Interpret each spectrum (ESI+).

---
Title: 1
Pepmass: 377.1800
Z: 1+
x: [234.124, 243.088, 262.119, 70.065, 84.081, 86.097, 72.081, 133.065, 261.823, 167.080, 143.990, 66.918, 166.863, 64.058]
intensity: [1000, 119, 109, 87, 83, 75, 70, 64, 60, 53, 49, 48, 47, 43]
label: ["C12H16N3O2+", "C12H11N4O2+", "C13H16N3O3+", "C4H8N+", "C5H10N+", "C5H12N+", "C4H10N+", "C9H9O+", null, null, null, null, null, null]
-> [M+H]+ of C18H24N4O5; a weak lead is Asn-Phe-Pro, NC(=O)CC(N)C(=O)NC(Cc1ccccc1)C(=O)N1CCCC1C(=O)O or something close to it. It comes off at 155 s.
Candidates for C18H24N4O5 [M+H]+, with the chance of each: Asn-Phe-Pro, NC(=O)CC(N)C(=O)NC(Cc1ccccc1)C(=O)N1CCCC1C(=O)O 41%; Phe-Asn-Pro, NC(=O)CC(NC(=O)C(N)Cc1ccccc1)C(=O)N1CCCC1C(=O)O 11%; NCC(=O)NCC(=O)NC(Cc1ccccc1)C(=O)N1CCCC1C(=O)O 7%; none of these 41%

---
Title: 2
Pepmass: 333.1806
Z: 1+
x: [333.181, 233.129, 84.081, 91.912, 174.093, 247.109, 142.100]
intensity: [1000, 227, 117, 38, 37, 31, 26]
label: ["C18H25N2O4+ (precursor)", "C13H17N2O2+", "C5H10N+", null, null, null, null]
-> C18H25N2O4+; most likely C18H24N2O4 as [M+H]+. No structure assigned. It comes off at 155 s.

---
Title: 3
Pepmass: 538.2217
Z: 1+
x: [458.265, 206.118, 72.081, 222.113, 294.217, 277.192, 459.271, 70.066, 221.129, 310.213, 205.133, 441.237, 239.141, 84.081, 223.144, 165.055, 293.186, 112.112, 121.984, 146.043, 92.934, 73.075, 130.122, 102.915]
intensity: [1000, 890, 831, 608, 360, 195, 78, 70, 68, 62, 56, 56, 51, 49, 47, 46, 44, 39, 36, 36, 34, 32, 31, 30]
label: ["C25H36N3O5+", "C12H16NO2+", "C4H10N+", "C12H16NO3+", "C16H28N3O2+", "C16H25N2O2+", null, "C4H8N+", "C12H17N2O2+", "C16H28N3O3+", null, "C25H33N2O5+", null, "C5H10N+", "C12H19N2O2+", "C9H9O3+", "C16H25N2O3+", null, null, null, null, null, null, null]
-> C25H36N3O8S+; most likely C25H35N3O8S as [M+H]+. No structure assigned. It comes off at 155 s.

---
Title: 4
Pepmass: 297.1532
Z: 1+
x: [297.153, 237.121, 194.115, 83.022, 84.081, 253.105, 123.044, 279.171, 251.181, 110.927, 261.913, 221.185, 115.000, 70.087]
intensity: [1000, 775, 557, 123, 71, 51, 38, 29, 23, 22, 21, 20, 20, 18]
label: ["C11H22N4NaO4+ (precursor)", "C10H18N2NaO3+", "C9H17NNaO2+", null, "C5H10N+", null, "C7H7O2+", null, null, null, null, null, null, null]
-> Ion formula probably C11H22N4NaO4+. This scan alone may not settle the call. It comes off at 157 s.

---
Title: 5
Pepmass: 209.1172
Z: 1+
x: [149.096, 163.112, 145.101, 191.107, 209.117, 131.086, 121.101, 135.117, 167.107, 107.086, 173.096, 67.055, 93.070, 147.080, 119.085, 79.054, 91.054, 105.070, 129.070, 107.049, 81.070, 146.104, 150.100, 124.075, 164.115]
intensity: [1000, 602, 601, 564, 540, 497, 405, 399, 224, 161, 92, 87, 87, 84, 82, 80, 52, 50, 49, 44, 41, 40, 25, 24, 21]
label: ["C10H13O+", "C11H15O+", "C11H13+", "C12H15O2+", "C12H17O3+ (precursor)", "C10H11+", "C9H13+", "C10H15+", "C10H15O2+", "C8H11+", "C12H13O+", "C5H7+", "C7H9+", "C10H11O+", "C9H11+", "C6H7+", "C7H7+", "C8H9+", "C10H9+", "C7H7O+", "C6H9+", null, null, null, null]
-> [M+H-H2O]+ of C12H18O4; a weak lead is 12-hydroxyjasmonic acid, O=C(O)CC1CCC(=O)C1CC=CCCO or something close to it. It comes off at 160 s.
Candidates for C12H18O4 [M+H-H2O]+, with the chance of each: 12-hydroxyjasmonic acid, O=C(O)CC1CCC(=O)C1CC=CCCO 22%; 4'-hydroxyjasmonic acid, CC(O)C=CCC1C(=O)CCC1CC(=O)O 6%; none of these 72%

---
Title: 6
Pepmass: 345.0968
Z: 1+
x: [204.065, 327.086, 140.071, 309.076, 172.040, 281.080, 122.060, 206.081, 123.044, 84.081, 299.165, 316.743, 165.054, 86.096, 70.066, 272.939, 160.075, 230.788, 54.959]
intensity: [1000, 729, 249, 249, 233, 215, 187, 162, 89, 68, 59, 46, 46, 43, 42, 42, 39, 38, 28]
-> Ion formula C18H17O7+; adduct and structure open. This scan alone may not settle the call. Some main peaks are unassigned, so the spectrum may be mixed. It comes off at 162 s.

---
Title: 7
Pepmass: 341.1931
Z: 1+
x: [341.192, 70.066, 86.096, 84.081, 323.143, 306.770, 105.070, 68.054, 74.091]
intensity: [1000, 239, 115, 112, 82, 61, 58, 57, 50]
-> Low-mass fragments fit 105.070 C8H9+, 86.096 C5H12N+, 84.081 C5H10N+, 70.066 C4H8N+. Possible markers: 86.096 (leucine or isoleucine immonium), 84.081 (lysine or pipecolate immonium), 70.066 (proline immonium). It comes off at 166 s.

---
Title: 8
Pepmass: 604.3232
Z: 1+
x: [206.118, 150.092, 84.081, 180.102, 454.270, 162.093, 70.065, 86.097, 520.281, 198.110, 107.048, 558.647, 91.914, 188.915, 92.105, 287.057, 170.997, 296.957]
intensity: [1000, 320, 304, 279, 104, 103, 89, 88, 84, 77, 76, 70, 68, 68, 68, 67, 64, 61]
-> Low-mass fragments fit 150.092 C9H12NO+, 86.097 C5H12N+, 84.081 C5H10N+, 70.065 C4H8N+. Possible markers: 84.081 (lysine or pipecolate immonium). It comes off at 166 s.

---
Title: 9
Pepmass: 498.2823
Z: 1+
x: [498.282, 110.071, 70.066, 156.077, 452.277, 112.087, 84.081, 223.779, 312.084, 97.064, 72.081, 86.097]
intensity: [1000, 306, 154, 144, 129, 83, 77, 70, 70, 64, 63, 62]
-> Neutral losses: CH2O2 to 452.277. Low-mass fragments fit 112.087 C5H10N3+, 110.071 C5H8N3+, 86.097 C5H12N+, 84.081 C5H10N+, 72.081 C4H10N+, 70.066 C4H8N+. Possible markers: 110.071 (histidine immonium), 86.097 (leucine or isoleucine immonium), 84.081 (lysine or pipecolate immonium). It comes off at 167 s.

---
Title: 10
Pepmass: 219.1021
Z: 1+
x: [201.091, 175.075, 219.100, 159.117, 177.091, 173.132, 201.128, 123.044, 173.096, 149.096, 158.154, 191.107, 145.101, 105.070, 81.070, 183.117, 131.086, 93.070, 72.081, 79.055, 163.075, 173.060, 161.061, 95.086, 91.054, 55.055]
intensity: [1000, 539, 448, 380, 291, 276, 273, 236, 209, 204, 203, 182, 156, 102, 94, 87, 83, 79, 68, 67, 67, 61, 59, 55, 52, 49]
label: ["C13H13O2+", "C11H11O2+", "C13H15O3+ (precursor)", null, "C11H13O2+", null, null, "C7H7O2+", "C12H13O+", "C10H13O+", null, "C12H15O2+", "C11H13+", "C8H9+", "C6H9+", null, "C10H11+", "C7H9+", null, "C6H7+", "C10H11O2+", "C11H9O2+", null, "C7H11+", "C7H7+", "C4H7+"]
-> Ion formula probably C13H15O3+. It comes off at 168 s.

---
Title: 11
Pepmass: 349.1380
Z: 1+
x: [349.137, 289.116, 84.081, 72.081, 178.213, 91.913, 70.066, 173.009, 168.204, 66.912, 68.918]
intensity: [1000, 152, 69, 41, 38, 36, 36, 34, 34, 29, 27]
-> Low-mass fragments fit 173.009 C6H5O6+, 84.081 C5H10N+, 72.081 C4H10N+, 70.066 C4H8N+. Possible markers: 84.081 (lysine or pipecolate immonium), 70.066 (proline immonium). It comes off at 169 s.

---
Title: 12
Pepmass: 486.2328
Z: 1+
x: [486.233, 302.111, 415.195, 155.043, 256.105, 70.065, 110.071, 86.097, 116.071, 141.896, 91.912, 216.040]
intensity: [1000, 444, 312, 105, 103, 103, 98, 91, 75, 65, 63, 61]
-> Low-mass fragments fit 116.071 C5H10NO2+, 110.071 C5H8N3+, 86.097 C5H12N+, 70.065 C4H8N+. Possible markers: 110.071 (histidine immonium), 86.097 (leucine or isoleucine immonium), 70.065 (proline immonium). It comes off at 170 s.

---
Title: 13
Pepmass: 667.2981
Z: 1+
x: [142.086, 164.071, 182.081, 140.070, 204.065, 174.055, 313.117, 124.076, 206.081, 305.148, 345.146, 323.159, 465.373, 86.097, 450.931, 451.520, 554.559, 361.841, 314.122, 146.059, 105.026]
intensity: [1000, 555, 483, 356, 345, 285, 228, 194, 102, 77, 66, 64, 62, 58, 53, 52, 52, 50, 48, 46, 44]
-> Low-mass fragments fit 142.086 C7H12NO2+, 140.070 C7H10NO2+, 124.076 C7H10NO+, 86.097 C5H12N+. It comes off at 170 s.

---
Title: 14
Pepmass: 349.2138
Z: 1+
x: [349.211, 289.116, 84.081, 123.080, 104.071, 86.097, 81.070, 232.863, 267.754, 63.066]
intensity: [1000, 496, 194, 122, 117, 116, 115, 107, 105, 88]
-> Low-mass fragments fit 104.071 C4H10NO2+, 86.097 C5H12N+, 84.081 C5H10N+, 81.070 C6H9+. Possible markers: 86.097 (leucine or isoleucine immonium), 84.081 (lysine or pipecolate immonium). It comes off at 172 s.

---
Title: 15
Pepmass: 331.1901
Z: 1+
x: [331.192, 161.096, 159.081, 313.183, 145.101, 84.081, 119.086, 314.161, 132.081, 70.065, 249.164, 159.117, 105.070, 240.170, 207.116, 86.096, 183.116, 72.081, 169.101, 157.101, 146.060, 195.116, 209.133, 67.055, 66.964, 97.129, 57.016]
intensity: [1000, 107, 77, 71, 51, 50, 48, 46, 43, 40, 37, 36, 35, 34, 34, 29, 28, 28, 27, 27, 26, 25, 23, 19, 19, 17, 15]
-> Low-mass fragments fit 169.101 C13H13+, 159.117 C12H15+, 157.101 C12H13+, 145.101 C11H13+, 132.081 C9H10N+, 119.086 C9H11+, 105.070 C8H9+, 86.096 C5H12N+, 84.081 C5H10N+, 72.081 C4H10N+, 70.065 C4H8N+, 67.055 C5H7+. Possible markers: 86.096 (leucine or isoleucine immonium), 84.081 (lysine or pipecolate immonium), 70.065 (proline immonium). It comes off at 173 s.

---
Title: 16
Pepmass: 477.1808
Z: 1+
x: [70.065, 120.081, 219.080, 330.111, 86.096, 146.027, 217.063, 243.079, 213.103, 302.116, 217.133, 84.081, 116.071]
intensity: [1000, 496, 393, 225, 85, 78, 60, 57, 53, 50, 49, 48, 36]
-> Low-mass fragments fit 120.081 C8H10N+, 86.096 C5H12N+, 70.065 C4H8N+. Possible markers: 120.081 (phenylalanine immonium), 70.065 (proline immonium). It comes off at 178 s.

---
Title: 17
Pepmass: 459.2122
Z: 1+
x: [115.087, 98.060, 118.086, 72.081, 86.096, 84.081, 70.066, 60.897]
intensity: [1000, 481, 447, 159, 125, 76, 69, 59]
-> Formula candidates: C24H31N2O7+ (score 0.73, explains 94%). Top candidate: [M+H]+ of C24H30N2O7. If C24H31N2O7+: peaks explained: 118.086 C5H12NO2+, 115.087 C5H11N2O+, 98.060 C5H8NO+, 86.096 C5H12N+, 84.081 C5H10N+, 72.081 C4H10N+, 70.066 C4H8N+. It comes off at 179 s.

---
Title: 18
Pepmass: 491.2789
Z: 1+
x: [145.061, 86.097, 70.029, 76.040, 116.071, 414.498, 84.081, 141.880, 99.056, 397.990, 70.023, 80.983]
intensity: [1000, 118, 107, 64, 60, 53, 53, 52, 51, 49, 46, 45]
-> Low-mass fragments fit 145.061 C5H9N2O3+, 116.071 C5H10NO2+, 99.056 C4H7N2O+, 86.097 C5H12N+, 84.081 C5H10N+, 76.040 C2H6NO2+, 70.029 C3H4NO+. It comes off at 183 s.

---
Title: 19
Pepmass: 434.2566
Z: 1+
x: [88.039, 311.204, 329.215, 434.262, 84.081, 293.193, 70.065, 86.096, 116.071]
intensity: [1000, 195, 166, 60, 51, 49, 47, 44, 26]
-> Formula candidates: C21H40NO6S+ (score 0.85, explains 100%). Top candidate: [M+H]+ of C21H39NO6S. If C21H40NO6S+: peaks explained: 329.215 C18H33O3S+, 311.204 C18H31O2S+, 293.193 C18H29OS+, 88.039 C3H6NO2+, 86.096 C5H12N+, 84.081 C5H10N+, 70.065 C4H8N+. It comes off at 185 s.

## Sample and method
Organism: Mus musculus
Acquired on: Q Exactive
Preparation in this study: Fecal pellets extracted in 50% methanol with bead homogenization, dried and resuspended in 50% methanol with sulfadimethoxine. Injected 5 uL on a C18 Kinetex column, water/acetonitrile with formic acid, Q Exactive positive mode DDA.
Study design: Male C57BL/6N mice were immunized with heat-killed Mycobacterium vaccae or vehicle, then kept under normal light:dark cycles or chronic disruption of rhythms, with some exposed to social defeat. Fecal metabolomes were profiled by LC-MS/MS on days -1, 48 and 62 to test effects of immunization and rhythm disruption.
This injection: material: feces; latitude and longitude as deposited: 40.10 N, 107.25 W; strain: C57BL/6N; time: day 62; treatment: heat-killed Mycobacterium vaccae immunization (vs vehicle); social defeat: SD; setting: normal light:dark cycle; method: C18 reverse phase, positive mode, Q Exactive
Dataset: ONR Primary - Stool
Accession: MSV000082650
